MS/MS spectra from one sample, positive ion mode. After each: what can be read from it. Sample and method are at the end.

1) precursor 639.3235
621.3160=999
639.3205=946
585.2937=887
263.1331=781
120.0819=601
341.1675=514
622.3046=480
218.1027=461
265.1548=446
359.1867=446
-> Not annotated. Eluted at 2.5 min.

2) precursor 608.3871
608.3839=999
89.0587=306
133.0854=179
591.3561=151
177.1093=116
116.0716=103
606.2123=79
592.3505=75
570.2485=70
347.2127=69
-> Best ion formula, uncertain: C26H58NO14+. A better scan would help confirm this. Eluted at 2.6 min.

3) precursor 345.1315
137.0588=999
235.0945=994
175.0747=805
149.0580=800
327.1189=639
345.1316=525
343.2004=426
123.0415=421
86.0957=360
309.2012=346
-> Losses from the precursor: H2O to 327.1189. Fragments with one fitting formula: 86.0957 C5H12N+. Tentative formulas, best first: C18H18N4NaO2+ (58% of fragment height). Eluted at 2.6 min.

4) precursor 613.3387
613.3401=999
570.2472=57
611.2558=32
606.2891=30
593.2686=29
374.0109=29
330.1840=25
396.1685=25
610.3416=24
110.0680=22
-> Best ion formula, uncertain: C26H54NaO14+. Another ion of the same compound would help confirm this. Eluted at 2.6 min.

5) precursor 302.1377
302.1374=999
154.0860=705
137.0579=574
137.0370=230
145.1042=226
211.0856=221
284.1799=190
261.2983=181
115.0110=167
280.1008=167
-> C17H20NO4+; most likely C17H19NO4 as [M+H]+. No structure assigned. Some main peaks are unassigned, so the spectrum may be mixed. Eluted at 2.7 min.

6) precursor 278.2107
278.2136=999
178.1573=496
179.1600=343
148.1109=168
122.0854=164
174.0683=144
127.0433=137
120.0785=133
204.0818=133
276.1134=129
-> Fragments with one fitting formula: 148.1109 C10H14N+. Eluted at 2.9 min.

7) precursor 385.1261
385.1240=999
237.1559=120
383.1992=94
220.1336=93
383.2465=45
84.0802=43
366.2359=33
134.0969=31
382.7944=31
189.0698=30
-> Fragments with one fitting formula: 84.0802 C5H10N+. Eluted at 2.9 min.

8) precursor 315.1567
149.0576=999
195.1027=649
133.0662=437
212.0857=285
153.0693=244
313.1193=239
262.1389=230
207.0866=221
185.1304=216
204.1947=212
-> No confident match or formula. Eluted at 3.1 min.

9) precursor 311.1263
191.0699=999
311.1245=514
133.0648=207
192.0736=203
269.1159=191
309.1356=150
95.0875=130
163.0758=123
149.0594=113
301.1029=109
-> C19H19O4+; most likely C19H18O4 as [M+H]+. No structure assigned. (p = 0.79). Eluted at 3.2 min.
Fragment ions: 133.0648: C9H9O+ | 149.0594: C9H9O2+ | 191.0699: C11H11O3+ | 269.1159: C17H17O3+ loss of C2H2O | 311.1245: C19H19O4+ (precursor)

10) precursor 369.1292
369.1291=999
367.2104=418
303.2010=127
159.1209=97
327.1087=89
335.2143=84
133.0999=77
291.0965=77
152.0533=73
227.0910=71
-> Fragments with one fitting formula: 133.0999 C10H13+. Eluted at 3.2 min.

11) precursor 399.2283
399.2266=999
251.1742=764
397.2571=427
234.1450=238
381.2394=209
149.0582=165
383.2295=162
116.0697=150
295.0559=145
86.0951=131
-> Fragments with one fitting formula: 116.0697 C5H10NO2+, 86.0951 C5H12N+. Eluted at 3.4 min.

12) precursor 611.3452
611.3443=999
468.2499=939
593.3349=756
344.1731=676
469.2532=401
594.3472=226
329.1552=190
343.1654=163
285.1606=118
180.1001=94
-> C33H47N4O7+; most likely C33H46N4O7 as [M+H]+. No structure assigned. A better scan would help confirm this. (p = 0.76). Eluted at 3.5 min.
Fragment ions: 180.1001: C10H14NO2+ | 285.1606: C22H21+ | 329.1552: C14H23N3O6+• | 343.1654: C19H23N2O4+ | 344.1731: C22H22N3O+ | 468.2499: C31H34NO3+ | 611.3443: C33H47N4O7+ (precursor)

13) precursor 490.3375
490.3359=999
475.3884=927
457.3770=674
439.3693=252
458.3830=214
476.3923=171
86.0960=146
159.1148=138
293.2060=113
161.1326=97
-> Fragments with one fitting formula: 161.1326 C12H17+, 86.0960 C5H12N+. Eluted at 3.6 min.

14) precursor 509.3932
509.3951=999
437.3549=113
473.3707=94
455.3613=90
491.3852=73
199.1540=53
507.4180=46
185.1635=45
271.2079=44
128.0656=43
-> Best ion formula, uncertain: C29H53N2O5+. Eluted at 3.6 min.

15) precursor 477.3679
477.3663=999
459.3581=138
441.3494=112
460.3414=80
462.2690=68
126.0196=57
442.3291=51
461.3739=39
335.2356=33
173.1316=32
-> Best ion formula, uncertain: C28H49N2O4+. Eluted at 3.7 min.

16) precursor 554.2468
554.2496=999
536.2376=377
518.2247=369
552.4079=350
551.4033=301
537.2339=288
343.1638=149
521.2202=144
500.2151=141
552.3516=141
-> Losses from the precursor: 2 H2O to 518.2247, 3 H2O to 500.2151. Eluted at 3.7 min.

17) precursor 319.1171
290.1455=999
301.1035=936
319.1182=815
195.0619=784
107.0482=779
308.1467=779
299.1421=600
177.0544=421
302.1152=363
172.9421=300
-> Best ion formula, uncertain: C17H19O6+. Some main peaks are unassigned, so the spectrum may be mixed. Eluted at 3.8 min.

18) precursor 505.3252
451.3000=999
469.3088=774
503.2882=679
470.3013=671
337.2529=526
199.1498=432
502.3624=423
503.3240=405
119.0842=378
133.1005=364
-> Fragments with one fitting formula: 133.1005 C10H13+, 119.0842 C9H11+. Eluted at 4.0 min.

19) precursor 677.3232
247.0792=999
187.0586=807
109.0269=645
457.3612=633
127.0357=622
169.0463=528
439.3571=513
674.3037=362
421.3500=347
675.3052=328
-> Unassigned. Eluted at 4.0 min.

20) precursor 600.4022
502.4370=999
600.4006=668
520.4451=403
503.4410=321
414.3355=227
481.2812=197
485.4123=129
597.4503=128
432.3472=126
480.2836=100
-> Best ion formula, uncertain: C31H58N3O6S+. Likely class: Steroids and steroid derivatives. (p = 0.63). Eluted at 4.1 min.
Fragment ions: 481.2812: C26H43NO5S+• | 485.4123: C28H57N2O2S+ | 502.4370: C31H56N3O2+ loss of H2O4S | 520.4451: C31H58N3O3+ loss of SO3 | 600.4006: C31H58N3O6S+ (precursor)

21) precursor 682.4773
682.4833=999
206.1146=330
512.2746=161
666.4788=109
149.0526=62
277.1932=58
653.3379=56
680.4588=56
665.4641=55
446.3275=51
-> Unassigned. Eluted at 4.2 min.

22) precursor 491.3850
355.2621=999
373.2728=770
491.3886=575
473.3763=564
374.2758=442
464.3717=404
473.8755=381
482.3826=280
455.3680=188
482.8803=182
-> Losses from the precursor: HCN to 464.3717. Eluted at 4.4 min.

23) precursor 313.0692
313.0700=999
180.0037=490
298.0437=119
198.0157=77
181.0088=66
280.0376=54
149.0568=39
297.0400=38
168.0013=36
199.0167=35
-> Composition C17H13O6+; not identified further. A better scan would help confirm this. (p = 0.91). Eluted at 4.5 min.
Ranked candidates for C17H12O6 [M+H]+: Betavulgarin, COc1c2c(cc3occ(-c4ccccc4O)c(=O)c13)OCO2 (17%) | COc1ccc(-c2coc3cc(C(=O)O)cc(O)c3c2=O)cc1 (7%) | Irisone A, COc1ccccc1-c1coc2cc3c(c(O)c2c1=O)OCO3 (5%) | Irisolone, COc1c2c(cc3occ(-c4ccc(O)cc4)c(=O)c13)OCO2 (3%) | something else (68%)
Fragment ions: 198.0157: C8H6O6+• | 313.0700: C17H13O6+ (precursor)

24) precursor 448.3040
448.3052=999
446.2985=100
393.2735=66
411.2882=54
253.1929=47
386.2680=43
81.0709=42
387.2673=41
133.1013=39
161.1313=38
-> Best ion formula, uncertain: C26H42NO5+. Eluted at 4.5 min.

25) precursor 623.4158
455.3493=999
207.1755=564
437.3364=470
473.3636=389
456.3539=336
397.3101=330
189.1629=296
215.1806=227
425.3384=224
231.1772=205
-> Best ion formula, uncertain: C35H59O9+. Eluted at 4.6 min.

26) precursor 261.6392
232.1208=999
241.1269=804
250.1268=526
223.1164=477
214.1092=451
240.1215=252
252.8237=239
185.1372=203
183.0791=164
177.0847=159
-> No annotation. Eluted at 4.8 min.

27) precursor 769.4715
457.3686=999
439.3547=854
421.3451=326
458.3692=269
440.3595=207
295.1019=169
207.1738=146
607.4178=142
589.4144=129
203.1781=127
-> Best ion formula, uncertain: C41H69O13+. (p = 0.69). Eluted at 5.2 min.
Fragment ions: 203.1781: C15H23+ | 207.1738: C14H23O+ | 295.1019: C11H19O9+ | 421.3451: C30H45O+ | 439.3547: C30H47O2+ | 607.4178: C35H59O8+

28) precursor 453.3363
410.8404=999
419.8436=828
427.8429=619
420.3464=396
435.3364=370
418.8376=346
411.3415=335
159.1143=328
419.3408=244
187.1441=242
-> Best ion formula, uncertain: C30H45O3+. A better scan would help confirm this. Some main peaks are unassigned, so the spectrum may be mixed. Eluted at 5.7 min.

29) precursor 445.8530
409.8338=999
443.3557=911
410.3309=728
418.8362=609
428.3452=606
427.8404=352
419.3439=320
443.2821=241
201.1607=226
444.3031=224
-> Losses from the precursor: H2O to 427.8404. Eluted at 5.7 min.

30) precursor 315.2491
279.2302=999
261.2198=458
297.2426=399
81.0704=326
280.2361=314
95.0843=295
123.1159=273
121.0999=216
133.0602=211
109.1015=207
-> Fragments with one fitting formula: 109.1015 C8H13+, 95.0843 C7H11+, 81.0704 C6H9+. Eluted at 5.8 min.

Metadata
Organism or sample type: Mus musculus
Acquired on: maXis
Material: feces
Treatment: Streptococcus with saline
Dataset: CalTech murine model autism study
MassIVE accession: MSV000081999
